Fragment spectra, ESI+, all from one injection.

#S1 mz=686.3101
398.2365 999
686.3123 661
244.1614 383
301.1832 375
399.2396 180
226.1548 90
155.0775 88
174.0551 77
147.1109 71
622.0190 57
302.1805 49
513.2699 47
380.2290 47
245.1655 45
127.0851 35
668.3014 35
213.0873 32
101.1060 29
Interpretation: Likely formula C29H47N7O10S ([M+H]+, ion C29H48N7O10S+). This scan alone may not settle the call. Elutes at 131 s.
Ranked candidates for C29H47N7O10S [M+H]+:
  CSCCC(NC(C)=O)C(=O)NC(CC(=O)O)C(=O)N1CCCC1C(=O)NCC(=O)N1CCCC1C(=O)NC(CCCCN)C(=O)O (in silico) 15%
  none of these 85%
Assigned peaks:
  686.3123: C29H48N7O10S+ precursor
  244.1614: C10H22N5S+
  226.1548: C11H20N3O2+

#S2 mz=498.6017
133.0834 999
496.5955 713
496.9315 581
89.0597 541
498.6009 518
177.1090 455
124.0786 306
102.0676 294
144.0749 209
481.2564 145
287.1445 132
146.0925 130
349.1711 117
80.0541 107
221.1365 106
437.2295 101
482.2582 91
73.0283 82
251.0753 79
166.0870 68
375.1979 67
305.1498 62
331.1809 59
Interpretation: Low-mass fragments fit 144.0749 C5H10N3O2+, 89.0597 C4H9O2+, 73.0283 C3H5O2+. Elutes at 251 s.

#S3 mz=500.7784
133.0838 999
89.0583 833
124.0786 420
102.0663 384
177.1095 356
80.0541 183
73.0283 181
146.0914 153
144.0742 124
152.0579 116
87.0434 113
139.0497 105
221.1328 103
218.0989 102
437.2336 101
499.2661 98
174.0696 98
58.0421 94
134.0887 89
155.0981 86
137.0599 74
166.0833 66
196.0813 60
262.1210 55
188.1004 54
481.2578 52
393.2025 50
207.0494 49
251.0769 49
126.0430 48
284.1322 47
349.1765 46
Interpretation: Low-mass fragments fit 89.0583 C4H9O2+, 87.0434 C4H7O2+, 73.0283 C3H5O2+. Elutes at 266 s.

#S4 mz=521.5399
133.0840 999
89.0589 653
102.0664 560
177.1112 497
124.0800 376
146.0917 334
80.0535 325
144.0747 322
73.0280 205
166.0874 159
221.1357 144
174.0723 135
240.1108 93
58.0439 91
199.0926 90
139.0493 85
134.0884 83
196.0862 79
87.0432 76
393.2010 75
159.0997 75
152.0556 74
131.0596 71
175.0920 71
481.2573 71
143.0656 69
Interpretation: Low-mass fragments fit 144.0747 C5H10N3O2+, 89.0589 C4H9O2+, 87.0432 C4H7O2+, 73.0280 C3H5O2+. Elutes at 267 s.

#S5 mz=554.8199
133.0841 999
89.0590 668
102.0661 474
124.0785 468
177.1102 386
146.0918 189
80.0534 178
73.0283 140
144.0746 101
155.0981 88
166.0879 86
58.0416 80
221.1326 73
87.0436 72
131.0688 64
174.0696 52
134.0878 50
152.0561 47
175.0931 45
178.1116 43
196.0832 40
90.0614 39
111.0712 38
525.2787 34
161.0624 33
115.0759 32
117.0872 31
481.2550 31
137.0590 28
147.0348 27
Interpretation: Low-mass fragments fit 144.0746 C5H10N3O2+, 89.0590 C4H9O2+, 87.0436 C4H7O2+, 73.0283 C3H5O2+. Elutes at 270 s.

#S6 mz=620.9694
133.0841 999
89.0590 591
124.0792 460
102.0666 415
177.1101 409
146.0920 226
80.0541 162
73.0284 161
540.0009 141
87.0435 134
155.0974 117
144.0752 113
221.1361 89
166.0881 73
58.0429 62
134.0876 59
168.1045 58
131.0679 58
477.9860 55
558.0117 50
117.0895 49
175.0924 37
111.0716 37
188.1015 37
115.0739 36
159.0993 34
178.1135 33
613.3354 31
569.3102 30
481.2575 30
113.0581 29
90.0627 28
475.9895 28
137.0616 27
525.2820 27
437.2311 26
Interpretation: Reads as inorganic or metal-containing ion. This scan alone may not settle the call. Elutes at 284 s.

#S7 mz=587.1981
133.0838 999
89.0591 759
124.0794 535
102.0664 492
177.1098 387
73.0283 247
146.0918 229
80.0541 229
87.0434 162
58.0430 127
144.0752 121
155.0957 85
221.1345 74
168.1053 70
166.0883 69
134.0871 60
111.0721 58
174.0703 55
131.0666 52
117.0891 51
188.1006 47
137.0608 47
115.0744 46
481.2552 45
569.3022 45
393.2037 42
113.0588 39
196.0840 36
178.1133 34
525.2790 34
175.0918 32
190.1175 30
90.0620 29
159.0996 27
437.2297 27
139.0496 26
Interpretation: Low-mass fragments fit 89.0591 C4H9O2+, 87.0434 C4H7O2+, 73.0283 C3H5O2+. Elutes at 296 s.

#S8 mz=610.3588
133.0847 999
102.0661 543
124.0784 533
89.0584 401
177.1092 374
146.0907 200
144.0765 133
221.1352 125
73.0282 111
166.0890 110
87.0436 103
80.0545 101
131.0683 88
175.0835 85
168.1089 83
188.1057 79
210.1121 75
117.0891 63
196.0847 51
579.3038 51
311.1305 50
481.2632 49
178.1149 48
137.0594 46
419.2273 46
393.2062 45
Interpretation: Low-mass fragments fit 89.0584 C4H9O2+, 87.0436 C4H7O2+, 73.0282 C3H5O2+. Elutes at 301 s.

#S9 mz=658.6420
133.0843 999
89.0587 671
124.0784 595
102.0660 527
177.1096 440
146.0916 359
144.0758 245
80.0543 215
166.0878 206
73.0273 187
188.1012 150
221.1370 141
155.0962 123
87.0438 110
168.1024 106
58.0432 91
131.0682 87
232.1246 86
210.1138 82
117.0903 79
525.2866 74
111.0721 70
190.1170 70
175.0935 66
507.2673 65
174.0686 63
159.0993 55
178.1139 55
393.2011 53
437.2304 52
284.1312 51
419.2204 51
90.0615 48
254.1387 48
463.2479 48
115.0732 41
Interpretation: Low-mass fragments fit 89.0587 C4H9O2+, 87.0438 C4H7O2+, 73.0273 C3H5O2+. Elutes at 303 s.

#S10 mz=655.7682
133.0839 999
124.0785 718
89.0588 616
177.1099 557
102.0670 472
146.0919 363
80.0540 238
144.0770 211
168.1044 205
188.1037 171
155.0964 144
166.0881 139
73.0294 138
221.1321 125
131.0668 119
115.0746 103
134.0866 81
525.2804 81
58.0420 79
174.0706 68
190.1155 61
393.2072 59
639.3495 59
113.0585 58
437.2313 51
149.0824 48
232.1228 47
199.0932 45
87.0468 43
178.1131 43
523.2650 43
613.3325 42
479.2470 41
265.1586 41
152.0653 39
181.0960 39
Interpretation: Low-mass fragments fit 89.0588 C4H9O2+, 73.0294 C3H5O2+. Elutes at 303 s.

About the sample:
Species: Homo sapiens
Acquired on: impact
Study design: Metabolomics of intestinal biopsies from people with inflammatory bowel disease (IBD), sampled at several time points. Runs include blanks, solvent tests, standard mixes and a pooled QC alongside the biopsy samples.
Sample metadata: material: intestinal biopsy; clinical group: inflammatory bowel disease
